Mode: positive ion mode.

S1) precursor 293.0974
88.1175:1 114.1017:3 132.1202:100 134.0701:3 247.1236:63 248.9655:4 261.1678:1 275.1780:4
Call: Tentative composition C10H17N2O8+. This ion alone may not settle the call. Some main peaks are unassigned, so the spectrum may be mixed. Observed at 5.2 min.

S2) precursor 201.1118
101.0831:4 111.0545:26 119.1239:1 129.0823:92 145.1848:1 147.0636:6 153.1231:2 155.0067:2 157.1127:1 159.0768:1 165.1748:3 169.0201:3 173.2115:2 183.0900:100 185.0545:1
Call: Tentative composition C10H17O4+. A better scan would help confirm this. Some main peaks are unassigned, so the spectrum may be mixed. Observed at 5.2 min.

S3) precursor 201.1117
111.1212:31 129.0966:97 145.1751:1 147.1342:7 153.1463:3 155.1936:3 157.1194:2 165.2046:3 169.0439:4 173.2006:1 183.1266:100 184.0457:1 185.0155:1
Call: Tentative composition C10H17O4+. A better scan would help confirm this. Some main peaks are unassigned, so the spectrum may be mixed. Observed at 5.2 min.

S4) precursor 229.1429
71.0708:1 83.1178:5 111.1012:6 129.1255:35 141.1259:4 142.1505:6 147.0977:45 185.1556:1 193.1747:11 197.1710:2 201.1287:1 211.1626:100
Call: Composition C12H21O4+; not identified further. A better scan would help confirm this. Some main peaks are unassigned, so the spectrum may be mixed. Observed at 5.1 min.

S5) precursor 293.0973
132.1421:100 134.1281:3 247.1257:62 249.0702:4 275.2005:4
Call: Tentative composition C10H17N2O8+. This ion alone may not settle the call. Some main peaks are unassigned, so the spectrum may be mixed. Observed at 5.1 min.

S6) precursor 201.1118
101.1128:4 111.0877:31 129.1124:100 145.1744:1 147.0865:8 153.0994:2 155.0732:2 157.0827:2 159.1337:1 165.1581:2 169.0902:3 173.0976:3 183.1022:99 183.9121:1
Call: Tentative composition C10H17O4+. A better scan would help confirm this. Observed at 5.1 min.

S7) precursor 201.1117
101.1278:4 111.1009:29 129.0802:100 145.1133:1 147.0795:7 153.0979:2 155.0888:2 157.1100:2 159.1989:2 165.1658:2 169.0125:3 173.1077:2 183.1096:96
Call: Tentative composition C10H17O4+. A better scan would help confirm this. Some main peaks are unassigned, so the spectrum may be mixed. Observed at 5.2 min.

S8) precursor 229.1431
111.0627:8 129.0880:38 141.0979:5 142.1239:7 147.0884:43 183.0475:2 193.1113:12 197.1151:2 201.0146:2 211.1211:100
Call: Tentative composition C12H21O4+. A better scan would help confirm this. Some main peaks are unassigned, so the spectrum may be mixed. Observed at 5.2 min.

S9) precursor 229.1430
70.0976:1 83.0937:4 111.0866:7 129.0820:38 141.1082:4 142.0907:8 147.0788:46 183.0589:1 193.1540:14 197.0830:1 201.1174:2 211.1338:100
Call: Likely formula C12H20O4 ([M+H]+, ion C12H21O4+). Observed at 5.2 min.
Peak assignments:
  147.0788 C10H11O+ (C2H10O3 lost)
  211.1338 C12H19O3+ (H2O lost)

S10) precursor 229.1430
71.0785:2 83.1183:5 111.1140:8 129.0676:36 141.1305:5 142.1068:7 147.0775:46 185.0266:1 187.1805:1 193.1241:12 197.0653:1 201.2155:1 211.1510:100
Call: Tentative composition C12H21O4+. A better scan would help confirm this. Some main peaks are unassigned, so the spectrum may be mixed. Observed at 5.2 min.

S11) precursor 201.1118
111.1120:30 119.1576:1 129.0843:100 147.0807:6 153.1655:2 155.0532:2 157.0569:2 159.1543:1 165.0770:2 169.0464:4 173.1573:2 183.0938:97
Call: Tentative composition C10H17O4+. A better scan would help confirm this. Some main peaks are unassigned, so the spectrum may be mixed. Observed at 5.1 min.

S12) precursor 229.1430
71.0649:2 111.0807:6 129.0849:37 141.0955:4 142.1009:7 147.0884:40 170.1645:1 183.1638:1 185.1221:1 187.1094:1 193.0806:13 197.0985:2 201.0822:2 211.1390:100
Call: Tentative composition C12H21O4+. A better scan would help confirm this. Some main peaks are unassigned, so the spectrum may be mixed. Observed at 5.2 min.

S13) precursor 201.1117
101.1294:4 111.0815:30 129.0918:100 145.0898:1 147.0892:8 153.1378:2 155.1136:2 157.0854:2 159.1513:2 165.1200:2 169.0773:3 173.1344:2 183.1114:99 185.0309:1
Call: Tentative composition C10H17O4+. A better scan would help confirm this. Observed at 5.1 min.
Peak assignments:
  111.0815 C7H11O+ (C3H6O3 lost)
  129.0918 C7H13O2+ (C3H4O2 lost)

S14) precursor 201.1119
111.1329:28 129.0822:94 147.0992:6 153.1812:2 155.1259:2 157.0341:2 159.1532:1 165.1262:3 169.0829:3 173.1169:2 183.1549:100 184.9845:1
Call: Tentative composition C10H17O4+. A better scan would help confirm this. Some main peaks are unassigned, so the spectrum may be mixed. Observed at 5.2 min.

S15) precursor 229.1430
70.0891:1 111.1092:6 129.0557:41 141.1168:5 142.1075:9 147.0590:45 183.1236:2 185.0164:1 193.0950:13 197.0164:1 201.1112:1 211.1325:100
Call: Likely formula C12H20O4 ([M+H]+, ion C12H21O4+). Observed at 5.1 min.
Peak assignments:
  129.0557 C6H9O3+
  211.1325 C12H19O3+ (H2O lost)

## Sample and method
Source: Homo sapiens
Instrument: LTQ Orbitrap Velos (Thermo Scientific)
Study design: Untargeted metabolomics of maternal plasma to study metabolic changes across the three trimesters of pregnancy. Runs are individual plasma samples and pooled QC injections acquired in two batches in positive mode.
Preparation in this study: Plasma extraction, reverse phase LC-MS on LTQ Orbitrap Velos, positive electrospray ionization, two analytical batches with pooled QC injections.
This injection: material: maternal plasma
Dataset: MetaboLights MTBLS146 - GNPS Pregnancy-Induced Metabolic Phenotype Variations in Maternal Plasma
Keywords: Homo sapiens
